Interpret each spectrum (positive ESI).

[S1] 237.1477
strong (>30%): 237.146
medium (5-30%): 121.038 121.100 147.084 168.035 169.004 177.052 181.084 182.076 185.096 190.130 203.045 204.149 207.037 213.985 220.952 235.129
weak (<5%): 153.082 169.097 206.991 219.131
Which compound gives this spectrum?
Ion formula probably C14H21O3+. This scan alone may not settle the call. RT = 3.1 min

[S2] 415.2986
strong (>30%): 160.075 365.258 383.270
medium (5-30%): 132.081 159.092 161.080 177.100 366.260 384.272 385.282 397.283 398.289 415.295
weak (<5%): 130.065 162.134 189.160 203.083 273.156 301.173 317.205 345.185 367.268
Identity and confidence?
Likely formula C25H38N2O3 ([M+H]+, ion C25H39N2O3+). Estimated probability 0.81. RT = 6.0 min.
Peak assignments: 415.295 C25H39N2O3+ (precursor); 397.283 C25H37N2O2+ (loss of H2O); 385.282 C24H37N2O2+ (loss of CH2O); 383.270 C24H35N2O2+ (loss of CH4O); 365.258 C24H33N2O+ (loss of CH6O2); 177.100 C10H13N2O+; 160.075 C10H10NO+; 159.092 C10H11N2+; 132.081 C9H10N+; 130.065 C9H8N+

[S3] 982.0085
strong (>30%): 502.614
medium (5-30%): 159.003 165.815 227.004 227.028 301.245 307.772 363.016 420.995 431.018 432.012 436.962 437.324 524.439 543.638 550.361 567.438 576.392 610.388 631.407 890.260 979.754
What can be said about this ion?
Ion formula probably C64H130N2NaO2+. This ion alone may not settle the call. Some main peaks are unassigned, so the spectrum may be mixed. RT = 11.9 min

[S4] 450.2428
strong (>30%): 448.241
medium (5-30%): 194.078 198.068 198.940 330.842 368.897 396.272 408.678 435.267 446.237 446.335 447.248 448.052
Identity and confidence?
Ion formula probably C25H37ClNO4+. This ion alone may not settle the call. Some main peaks are unassigned, so the spectrum may be mixed. RT = 6.5 min

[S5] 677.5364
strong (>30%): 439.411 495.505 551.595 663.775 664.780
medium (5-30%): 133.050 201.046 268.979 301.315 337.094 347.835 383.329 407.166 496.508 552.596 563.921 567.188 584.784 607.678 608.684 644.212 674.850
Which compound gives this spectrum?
Reads as inorganic or metal-containing ion. This scan alone may not settle the call. Estimated probability 0.72. RT = 12.0 min

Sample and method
Organism: Cyanobacteria
MS platform: maXis
Preparation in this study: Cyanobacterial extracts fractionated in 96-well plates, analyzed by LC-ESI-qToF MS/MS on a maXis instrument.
Sample metadata: method: LC-ESI-qToF MS/MS, maXis
Data set: Cyanobacteria
